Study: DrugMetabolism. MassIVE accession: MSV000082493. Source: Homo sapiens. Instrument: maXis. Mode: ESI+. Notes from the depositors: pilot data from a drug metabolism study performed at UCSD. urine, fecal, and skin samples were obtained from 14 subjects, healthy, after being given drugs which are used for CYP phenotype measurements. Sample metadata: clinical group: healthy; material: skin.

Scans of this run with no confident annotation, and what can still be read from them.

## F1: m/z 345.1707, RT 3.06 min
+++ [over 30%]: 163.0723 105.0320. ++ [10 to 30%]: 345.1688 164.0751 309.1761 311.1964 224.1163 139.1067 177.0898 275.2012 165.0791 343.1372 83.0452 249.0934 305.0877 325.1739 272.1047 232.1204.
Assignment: Tentative composition C20H25O5+. A better scan would help confirm this. Much of the strong signal is not assigned to this ion.

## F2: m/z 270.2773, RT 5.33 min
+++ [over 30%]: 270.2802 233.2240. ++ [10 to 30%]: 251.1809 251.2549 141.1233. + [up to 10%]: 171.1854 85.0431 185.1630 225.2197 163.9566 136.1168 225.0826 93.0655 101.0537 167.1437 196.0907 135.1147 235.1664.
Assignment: Neutral losses: C2H7N to 225.2197.

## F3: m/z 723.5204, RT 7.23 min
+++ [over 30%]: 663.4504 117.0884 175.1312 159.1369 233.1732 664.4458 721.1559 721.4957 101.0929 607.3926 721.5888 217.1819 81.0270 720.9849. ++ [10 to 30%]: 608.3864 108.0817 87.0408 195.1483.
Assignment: Neutral losses: C3H9N to 664.4458. Low-mass fragments fit 108.0817 C7H10N+.

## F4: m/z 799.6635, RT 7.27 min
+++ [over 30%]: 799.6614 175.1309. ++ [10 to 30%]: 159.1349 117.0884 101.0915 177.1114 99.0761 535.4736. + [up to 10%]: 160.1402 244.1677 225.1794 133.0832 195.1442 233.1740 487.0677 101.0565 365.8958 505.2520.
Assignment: Tentative composition C46H92N2O6P+. A better scan would help confirm this.
